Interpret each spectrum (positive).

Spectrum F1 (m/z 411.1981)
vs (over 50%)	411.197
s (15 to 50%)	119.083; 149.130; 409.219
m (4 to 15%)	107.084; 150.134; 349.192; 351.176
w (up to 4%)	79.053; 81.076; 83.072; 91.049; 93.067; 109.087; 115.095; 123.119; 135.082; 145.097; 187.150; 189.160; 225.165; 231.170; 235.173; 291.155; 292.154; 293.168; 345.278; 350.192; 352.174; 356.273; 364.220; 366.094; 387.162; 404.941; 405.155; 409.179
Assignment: C19H32NaO8+; most likely C19H32O8 as [M+Na]+. No structure assigned. Confidence 0.89. RT 5.3 min.
Peak assignments: 231.170: C14H24NaO+; 291.155: C15H24NaO4+; 351.176: C17H28NaO6+ (C2H4O2 lost); 411.197: C19H32NaO8+ (precursor)

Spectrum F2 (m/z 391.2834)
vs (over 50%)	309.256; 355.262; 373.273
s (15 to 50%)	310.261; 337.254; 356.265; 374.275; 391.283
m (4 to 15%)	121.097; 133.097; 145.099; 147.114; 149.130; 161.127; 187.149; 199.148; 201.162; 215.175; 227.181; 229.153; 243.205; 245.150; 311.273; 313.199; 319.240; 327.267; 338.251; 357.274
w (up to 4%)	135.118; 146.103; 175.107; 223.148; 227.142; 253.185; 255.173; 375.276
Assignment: Composition C24H39O4+; not identified further. A better scan would help confirm this. Confidence 0.98. RT 5.2 min.
Peak assignments: 187.149: C14H19+; 199.148: C15H19+; 309.256: C23H33+ (CH6O4 lost); 311.273: C23H35+ (CH4O4 lost); 319.240: C24H31+ (H8O4 lost); 327.267: C23H35O+ (CH2O2 + H2O lost); 355.262: C24H35O2+ (2 H2O lost); 373.273: C24H37O3+ (H2O lost); 391.283: C24H39O4+ (precursor)

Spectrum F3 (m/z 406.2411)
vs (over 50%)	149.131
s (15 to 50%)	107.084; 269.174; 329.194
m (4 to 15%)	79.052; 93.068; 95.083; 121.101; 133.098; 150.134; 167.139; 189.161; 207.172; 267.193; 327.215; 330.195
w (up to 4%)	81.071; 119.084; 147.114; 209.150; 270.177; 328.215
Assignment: Tentative composition C19H36NO8+. A better scan would help confirm this. Confidence 0.75. RT 5.3 min.
Peak assignments: 121.101: C9H13+; 149.131: C11H17+; 267.193: C16H27O3+; 269.174: C15H25O4+; 327.215: C18H31O5+ (CH5NO3 lost); 329.194: C17H29O6+ (C2H7NO2 lost)

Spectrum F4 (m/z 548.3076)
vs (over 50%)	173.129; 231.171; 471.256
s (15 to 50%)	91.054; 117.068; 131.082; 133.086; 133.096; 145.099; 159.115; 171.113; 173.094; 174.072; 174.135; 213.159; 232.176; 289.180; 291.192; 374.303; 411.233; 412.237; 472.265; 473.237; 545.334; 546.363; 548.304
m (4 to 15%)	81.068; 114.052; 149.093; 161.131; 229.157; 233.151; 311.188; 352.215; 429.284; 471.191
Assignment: Tentative composition C26H46NO11+. A better scan would help confirm this. Some main peaks are unassigned, so the spectrum may be mixed. RT 5.2 min.

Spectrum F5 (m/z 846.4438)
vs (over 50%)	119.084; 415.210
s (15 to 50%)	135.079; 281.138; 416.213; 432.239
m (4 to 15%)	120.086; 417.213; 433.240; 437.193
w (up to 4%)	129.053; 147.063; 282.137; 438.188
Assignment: Tentative composition C48H64NO12+. This ion alone may not settle the call. Confidence 0.69. RT 5.3 min.
Peak assignments: 281.138: C15H21O5+; 415.210: C24H31O6+; 432.239: C24H34NO6+; 437.193: C26H29O6+

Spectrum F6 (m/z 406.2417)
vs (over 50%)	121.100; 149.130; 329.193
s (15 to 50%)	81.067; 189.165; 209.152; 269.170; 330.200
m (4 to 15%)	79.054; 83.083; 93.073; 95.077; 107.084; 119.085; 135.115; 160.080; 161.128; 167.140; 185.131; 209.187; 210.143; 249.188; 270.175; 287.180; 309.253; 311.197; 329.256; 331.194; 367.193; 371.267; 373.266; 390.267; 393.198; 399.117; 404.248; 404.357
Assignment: Tentative composition C19H36NO8+. A better scan would help confirm this. Some main peaks are unassigned, so the spectrum may be mixed. RT 5.2 min.

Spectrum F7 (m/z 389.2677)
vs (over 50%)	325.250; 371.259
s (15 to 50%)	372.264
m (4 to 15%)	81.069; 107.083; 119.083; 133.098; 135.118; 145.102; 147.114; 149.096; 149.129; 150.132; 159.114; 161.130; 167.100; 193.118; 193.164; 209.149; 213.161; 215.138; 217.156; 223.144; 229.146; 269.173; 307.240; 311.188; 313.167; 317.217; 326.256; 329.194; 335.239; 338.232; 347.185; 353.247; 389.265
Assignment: Composition C24H37O4+; not identified further. A better scan would help confirm this. RT 5.3 min.

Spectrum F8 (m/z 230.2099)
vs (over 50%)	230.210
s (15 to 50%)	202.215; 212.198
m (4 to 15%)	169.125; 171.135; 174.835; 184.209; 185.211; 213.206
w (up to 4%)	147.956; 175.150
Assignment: Tentative composition C13H28NO2+. A better scan would help confirm this. RT 5.2 min.

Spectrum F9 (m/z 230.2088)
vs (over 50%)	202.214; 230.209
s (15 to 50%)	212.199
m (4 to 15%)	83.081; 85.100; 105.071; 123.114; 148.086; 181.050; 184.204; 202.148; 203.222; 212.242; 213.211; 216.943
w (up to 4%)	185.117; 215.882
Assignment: Precursor loses CO to 202.214. Fragments with one fitting formula: 85.100 C6H13+. RT 5.3 min.

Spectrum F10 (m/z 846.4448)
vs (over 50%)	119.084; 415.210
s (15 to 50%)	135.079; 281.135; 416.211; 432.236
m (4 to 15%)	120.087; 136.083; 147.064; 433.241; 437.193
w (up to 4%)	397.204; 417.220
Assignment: Tentative composition C48H64NO12+. This ion alone may not settle the call. Confidence 0.60. RT 5.3 min.
Peak assignments: 135.079: C9H11O+; 415.210: C24H31O6+; 432.236: C24H34NO6+; 437.193: C26H29O6+

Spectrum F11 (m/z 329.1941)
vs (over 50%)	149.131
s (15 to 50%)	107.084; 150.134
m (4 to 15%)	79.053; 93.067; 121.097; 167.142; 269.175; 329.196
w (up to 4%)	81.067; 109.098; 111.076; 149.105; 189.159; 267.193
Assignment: Composition C17H29O6+; not identified further. A better scan would help confirm this. Some main peaks are unassigned, so the spectrum may be mixed. RT 5.3 min.

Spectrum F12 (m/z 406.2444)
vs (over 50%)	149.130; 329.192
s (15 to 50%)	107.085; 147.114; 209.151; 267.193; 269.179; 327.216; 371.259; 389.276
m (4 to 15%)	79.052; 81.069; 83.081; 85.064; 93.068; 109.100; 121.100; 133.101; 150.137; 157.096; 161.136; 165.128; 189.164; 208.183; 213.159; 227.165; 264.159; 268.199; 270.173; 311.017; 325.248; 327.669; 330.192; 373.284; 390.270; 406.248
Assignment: Tentative composition C19H36NO8+. A better scan would help confirm this. Some main peaks are unassigned, so the spectrum may be mixed. RT 5.2 min.

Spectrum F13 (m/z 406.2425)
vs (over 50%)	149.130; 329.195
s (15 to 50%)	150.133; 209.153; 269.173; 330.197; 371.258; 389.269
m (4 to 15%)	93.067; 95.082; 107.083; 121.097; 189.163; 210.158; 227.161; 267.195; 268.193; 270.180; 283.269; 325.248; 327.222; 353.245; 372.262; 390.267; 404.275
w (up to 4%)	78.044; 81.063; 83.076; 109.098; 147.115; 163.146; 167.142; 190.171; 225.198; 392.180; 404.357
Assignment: Tentative composition C19H36NO8+. A better scan would help confirm this. Some main peaks are unassigned, so the spectrum may be mixed. RT 5.2 min.

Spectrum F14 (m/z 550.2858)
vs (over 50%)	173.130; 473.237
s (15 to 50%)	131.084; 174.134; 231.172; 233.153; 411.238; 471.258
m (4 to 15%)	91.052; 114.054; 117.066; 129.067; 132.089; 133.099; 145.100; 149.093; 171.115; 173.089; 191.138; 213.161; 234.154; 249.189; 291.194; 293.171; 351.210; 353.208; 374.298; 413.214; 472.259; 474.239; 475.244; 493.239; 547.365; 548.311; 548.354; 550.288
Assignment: Tentative composition C25H44NO12+. A better scan would help confirm this. Some main peaks are unassigned, so the spectrum may be mixed. RT 5.2 min.

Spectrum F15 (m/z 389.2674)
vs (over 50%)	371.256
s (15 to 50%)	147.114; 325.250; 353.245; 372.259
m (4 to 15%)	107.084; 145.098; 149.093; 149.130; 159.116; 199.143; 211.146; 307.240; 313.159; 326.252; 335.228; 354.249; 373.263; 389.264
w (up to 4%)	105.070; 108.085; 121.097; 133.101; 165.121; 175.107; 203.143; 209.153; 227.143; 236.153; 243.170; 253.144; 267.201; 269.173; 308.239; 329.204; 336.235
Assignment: Composition C24H37O4+; not identified further. A better scan would help confirm this. Confidence 0.95. RT 5.2 min.
Peak assignments: 159.116: C12H15+; 307.240: C23H31+ (CH6O4 lost); 325.250: C23H33O+ (CH2O2 + H2O lost); 353.245: C24H33O2+ (2 H2O lost); 371.256: C24H35O3+ (H2O lost); 389.264: C24H37O4+ (precursor)

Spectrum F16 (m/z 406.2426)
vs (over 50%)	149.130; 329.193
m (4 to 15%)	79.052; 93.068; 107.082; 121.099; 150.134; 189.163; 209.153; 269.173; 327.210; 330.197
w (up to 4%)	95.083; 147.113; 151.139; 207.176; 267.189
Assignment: Tentative composition C19H36NO8+. A better scan would help confirm this. Some main peaks are unassigned, so the spectrum may be mixed. RT 5.3 min.

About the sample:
Species: Homo sapiens
Instrument: maXis
Study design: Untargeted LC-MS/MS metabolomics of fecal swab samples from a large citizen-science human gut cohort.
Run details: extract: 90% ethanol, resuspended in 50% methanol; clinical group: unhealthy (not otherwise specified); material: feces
Title: AmericanGut3K dataset
